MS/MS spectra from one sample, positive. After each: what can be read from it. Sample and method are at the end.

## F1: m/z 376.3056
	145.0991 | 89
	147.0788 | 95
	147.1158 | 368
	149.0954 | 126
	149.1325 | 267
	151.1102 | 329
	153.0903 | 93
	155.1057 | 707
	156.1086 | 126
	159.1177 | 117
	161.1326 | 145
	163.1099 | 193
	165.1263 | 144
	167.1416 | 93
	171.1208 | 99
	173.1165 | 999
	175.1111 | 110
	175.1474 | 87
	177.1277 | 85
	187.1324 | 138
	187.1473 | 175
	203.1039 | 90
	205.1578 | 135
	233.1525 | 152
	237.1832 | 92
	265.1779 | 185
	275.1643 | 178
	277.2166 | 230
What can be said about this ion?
Best ion formula, uncertain: C20H42NO5+. Elutes at 536 s.
Peak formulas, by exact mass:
  277.2166 C18H29O2+ (C2H13NO3 lost)
  205.1578 C14H21O+
  187.1473 C14H19+
  187.1324 C10H19O3+
  177.1277 C12H17O+
  175.1474 C13H19+
  175.1111 C12H15O+
  173.1165 C9H17O3+
  161.1326 C12H17+
  159.1177 C12H15+
  153.0903 C9H13O2+
  149.1325 C11H17+
  149.0954 C10H13O+

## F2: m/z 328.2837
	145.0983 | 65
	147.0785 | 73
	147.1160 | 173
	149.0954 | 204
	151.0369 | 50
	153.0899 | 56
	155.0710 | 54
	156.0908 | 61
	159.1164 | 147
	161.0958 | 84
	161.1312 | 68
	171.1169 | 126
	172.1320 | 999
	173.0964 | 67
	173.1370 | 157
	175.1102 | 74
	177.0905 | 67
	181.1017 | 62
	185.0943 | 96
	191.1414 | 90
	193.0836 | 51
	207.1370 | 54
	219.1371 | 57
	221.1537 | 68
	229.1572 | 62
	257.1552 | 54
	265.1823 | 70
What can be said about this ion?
No annotation. Elutes at 463 s.

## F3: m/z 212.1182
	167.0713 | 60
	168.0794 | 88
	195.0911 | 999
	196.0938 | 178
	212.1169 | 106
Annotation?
Mass differences fit NH3 to 195.0911. Tentative formulas, best first: C13H14N3+ (38% of fragment height). Top candidate: [M+H]+ of C13H13N3. Elutes at 185 s.

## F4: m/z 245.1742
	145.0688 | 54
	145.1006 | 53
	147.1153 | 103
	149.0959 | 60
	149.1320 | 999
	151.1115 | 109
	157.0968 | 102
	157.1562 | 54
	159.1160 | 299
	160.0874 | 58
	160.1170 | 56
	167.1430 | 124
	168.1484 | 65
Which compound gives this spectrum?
Low-mass fragments fit 167.1430 C11H19O+. Tentative formulas, best first: C13H25O4+ (48% of fragment height). Elutes at 497 s.

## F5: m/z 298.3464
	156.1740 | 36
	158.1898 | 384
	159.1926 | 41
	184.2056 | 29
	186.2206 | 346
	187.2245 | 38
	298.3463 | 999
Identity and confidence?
Best ion formula, uncertain: C20H44N+. The call may need more than this one scan. Elutes at 553 s.

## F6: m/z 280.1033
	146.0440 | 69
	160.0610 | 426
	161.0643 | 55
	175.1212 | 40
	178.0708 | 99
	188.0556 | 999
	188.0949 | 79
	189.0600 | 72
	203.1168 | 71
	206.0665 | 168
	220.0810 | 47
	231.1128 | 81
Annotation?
Best ion formula, uncertain: C11H14N5O4+. Elutes at 147 s.

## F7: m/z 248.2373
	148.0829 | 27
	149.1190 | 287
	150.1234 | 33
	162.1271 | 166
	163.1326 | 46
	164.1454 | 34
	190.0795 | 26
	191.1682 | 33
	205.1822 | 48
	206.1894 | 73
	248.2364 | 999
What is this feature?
Best ion formula, uncertain: C17H30N+. Elutes at 496 s.

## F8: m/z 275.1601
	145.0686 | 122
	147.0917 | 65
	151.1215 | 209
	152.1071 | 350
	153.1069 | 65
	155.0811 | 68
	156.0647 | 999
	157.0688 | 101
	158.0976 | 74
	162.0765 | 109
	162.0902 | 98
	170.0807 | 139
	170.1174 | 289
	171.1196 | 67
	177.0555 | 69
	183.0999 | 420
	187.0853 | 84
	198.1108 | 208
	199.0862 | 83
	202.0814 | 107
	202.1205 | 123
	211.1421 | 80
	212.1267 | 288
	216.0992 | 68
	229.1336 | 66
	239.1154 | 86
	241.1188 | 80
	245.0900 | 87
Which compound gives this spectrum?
Likely CC(=O)NCCCCNC(CCCC(=O)O)C(=O)O or a close isomer (C12H22N2O5, [M+H]+). Class: Carboxylic acids and derivatives. A better scan would help confirm this. Elutes at 151 s.
Peak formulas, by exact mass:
  241.1188 C11H17N2O4+ (CH6O lost)
  170.1174 C9H16NO2+
  170.0807 C8H12NO3+
  162.0765 C6H12NO4+
  156.0647 C7H10NO3+
  155.0811 C7H11N2O2+
  152.1071 C9H14NO+
  147.0917 C9H11N2+
Candidates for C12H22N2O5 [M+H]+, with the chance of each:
  CC(=O)NCCCCNC(CCCC(=O)O)C(=O)O 0.34
  other 0.66

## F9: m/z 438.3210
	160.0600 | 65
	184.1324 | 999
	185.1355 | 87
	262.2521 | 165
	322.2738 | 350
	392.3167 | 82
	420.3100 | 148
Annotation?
C25H44NO5+; most likely C25H43NO5 as [M+H]+. No structure assigned. A better scan would help confirm this. Elutes at 589 s.
Peak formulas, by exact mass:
  420.3100 C25H42NO4+ (H2O lost)
  392.3167 C24H42NO3+ (CH2O2 lost)
  322.2738 C20H36NO2+
  262.2521 C18H32N+
  184.1324 C10H18NO2+
  160.0600 C6H10NO4+

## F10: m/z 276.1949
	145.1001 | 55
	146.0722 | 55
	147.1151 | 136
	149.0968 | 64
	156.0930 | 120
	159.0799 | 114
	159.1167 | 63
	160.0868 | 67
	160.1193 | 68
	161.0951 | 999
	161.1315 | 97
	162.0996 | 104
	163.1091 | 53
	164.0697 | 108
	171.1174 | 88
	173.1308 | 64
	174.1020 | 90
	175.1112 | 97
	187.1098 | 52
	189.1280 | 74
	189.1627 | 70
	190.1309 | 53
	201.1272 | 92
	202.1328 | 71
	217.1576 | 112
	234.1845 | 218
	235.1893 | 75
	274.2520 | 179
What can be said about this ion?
Mass differences fit C2H2O to 234.1845. Low-mass fragments fit 171.1174 C13H15+, 159.1167 C12H15+, 149.0968 C10H13O+. Elutes at 526 s.

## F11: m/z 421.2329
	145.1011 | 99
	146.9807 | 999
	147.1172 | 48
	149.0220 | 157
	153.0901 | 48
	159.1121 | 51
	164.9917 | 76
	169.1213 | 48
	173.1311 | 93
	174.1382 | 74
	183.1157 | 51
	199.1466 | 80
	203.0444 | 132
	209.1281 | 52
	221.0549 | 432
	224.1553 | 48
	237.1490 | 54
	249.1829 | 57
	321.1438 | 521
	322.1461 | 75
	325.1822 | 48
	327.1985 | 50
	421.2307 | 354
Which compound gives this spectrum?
Tentatively Tri(butoxyethyl)phosphate, CCCCOCCOP(=O)(OCCOCCCC)OCCOCCCC (C18H39O7P, [M+Na]+). Class: Organic phosphoric acids and derivatives. Elutes at 578 s.
Peak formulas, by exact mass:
  421.2307 C18H39NaO7P+ (precursor)
  321.1438 C12H27NaO6P+
  221.0549 C6H15NaO5P+
  203.0444 C6H13NaO4P+
  164.9917 C2H7NaO5P+
  153.0901 C9H13O2+
  147.1172 C11H15+
  145.1011 C11H13+
Candidates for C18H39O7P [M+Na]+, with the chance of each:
  Tri(butoxyethyl)phosphate, CCCCOCCOP(=O)(OCCOCCCC)OCCOCCCC 0.70
  other 0.30

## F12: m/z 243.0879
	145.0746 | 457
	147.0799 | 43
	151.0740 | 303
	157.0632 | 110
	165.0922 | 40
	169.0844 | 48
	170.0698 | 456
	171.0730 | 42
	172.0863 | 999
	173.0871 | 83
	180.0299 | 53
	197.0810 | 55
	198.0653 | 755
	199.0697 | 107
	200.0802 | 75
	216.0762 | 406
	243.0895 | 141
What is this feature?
Mass differences fit HCN to 216.0762. Low-mass fragments fit 172.0863 C10H10N3+. Elutes at 246 s.

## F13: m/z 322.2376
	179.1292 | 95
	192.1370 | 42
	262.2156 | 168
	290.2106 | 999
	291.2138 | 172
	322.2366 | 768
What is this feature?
[M+H]+ of C19H31NO3; a weak lead is methyl 12-(5-hydroxy-6-methyl-2-pyridinyl)dodecanoate, COC(=O)CCCCCCCCCCCc1ccc(O)c(C)n1 or something close to it. Elutes at 376 s.
Peak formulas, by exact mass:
  322.2366 C19H32NO3+ (precursor)
  290.2106 C18H28NO2+ (CH4O lost)
  262.2156 C17H28NO+ (C2H4O2 lost)
Candidates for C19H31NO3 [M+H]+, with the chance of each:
  methyl 12-(5-hydroxy-6-methyl-2-pyridinyl)dodecanoate, COC(=O)CCCCCCCCCCCc1ccc(O)c(C)n1 0.27
  other 0.73

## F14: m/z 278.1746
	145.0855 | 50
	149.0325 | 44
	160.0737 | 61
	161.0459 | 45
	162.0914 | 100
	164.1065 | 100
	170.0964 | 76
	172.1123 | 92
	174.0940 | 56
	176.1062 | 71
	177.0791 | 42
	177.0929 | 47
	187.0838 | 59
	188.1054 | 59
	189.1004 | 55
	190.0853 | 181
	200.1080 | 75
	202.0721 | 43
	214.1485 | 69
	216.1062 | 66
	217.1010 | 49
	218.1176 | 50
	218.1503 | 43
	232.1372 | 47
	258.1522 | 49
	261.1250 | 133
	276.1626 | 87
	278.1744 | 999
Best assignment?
C16H24NO3+; most likely C16H23NO3 as [M+H]+. No structure assigned. Elutes at 107 s.

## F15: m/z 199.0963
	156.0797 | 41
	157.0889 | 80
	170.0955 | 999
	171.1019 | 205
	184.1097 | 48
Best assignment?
Mass differences fit CO to 171.1019. Low-mass fragments fit 171.1019 C9H15O3+. Elutes at 259 s.

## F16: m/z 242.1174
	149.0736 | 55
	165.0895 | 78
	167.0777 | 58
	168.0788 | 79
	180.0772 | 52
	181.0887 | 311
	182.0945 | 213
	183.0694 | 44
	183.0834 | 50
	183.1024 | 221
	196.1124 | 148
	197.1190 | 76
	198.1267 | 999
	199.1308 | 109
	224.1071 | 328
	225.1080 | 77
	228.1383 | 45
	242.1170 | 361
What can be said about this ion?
Mass differences fit H2O to 224.1071, CO2 to 198.1267, CH2O2 to 196.1124. Elutes at 177 s.

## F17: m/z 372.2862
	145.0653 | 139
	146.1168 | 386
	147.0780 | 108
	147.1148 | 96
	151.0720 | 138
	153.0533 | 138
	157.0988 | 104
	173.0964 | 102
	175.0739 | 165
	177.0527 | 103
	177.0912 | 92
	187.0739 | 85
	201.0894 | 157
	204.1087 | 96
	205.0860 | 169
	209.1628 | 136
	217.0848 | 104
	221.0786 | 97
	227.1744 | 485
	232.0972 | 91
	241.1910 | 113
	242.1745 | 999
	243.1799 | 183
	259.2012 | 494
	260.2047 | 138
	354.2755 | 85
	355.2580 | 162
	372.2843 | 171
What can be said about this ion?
Best ion formula, uncertain: C19H38N3O4+. Elutes at 192 s.
Peak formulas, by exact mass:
  372.2843 C19H38N3O4+ (precursor)
  355.2580 C19H35N2O4+ (NH3 lost)
  354.2755 C19H36N3O3+ (H2O lost)
  259.2012 C13H27N2O3+
  242.1745 C13H24NO3+
  241.1910 C13H25N2O2+
  177.0912 C11H13O2+
  173.0964 C12H13O+
  153.0533 C6H7N3O2+•
  151.0720 C4H11N2O4+
  146.1168 C7H16NO2+
  145.0653 C10H9O+

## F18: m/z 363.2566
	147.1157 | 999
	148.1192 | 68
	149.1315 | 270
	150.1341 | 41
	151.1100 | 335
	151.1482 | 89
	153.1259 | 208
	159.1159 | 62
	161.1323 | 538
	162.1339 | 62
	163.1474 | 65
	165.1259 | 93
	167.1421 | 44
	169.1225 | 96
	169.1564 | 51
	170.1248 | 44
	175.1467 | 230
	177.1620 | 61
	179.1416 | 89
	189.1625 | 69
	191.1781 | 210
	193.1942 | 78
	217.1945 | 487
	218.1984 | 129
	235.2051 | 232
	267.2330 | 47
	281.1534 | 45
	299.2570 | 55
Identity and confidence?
Low-mass fragments fit 161.1323 C12H17+, 151.1482 C11H19+. Elutes at 559 s.

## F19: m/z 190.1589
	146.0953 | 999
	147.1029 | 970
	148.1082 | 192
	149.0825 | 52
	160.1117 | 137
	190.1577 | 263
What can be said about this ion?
Best ion formula, uncertain: C13H20N+. The call may need more than this one scan. Elutes at 214 s.

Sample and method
Source given for the study: environmental samples
Study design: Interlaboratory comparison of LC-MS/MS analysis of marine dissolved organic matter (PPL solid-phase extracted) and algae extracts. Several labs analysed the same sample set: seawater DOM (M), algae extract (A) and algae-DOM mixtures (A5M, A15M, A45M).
Extract: PPL solid-phase extraction
Material: algae extract 45% in marine DOM
Method: laboratory 10
Dataset: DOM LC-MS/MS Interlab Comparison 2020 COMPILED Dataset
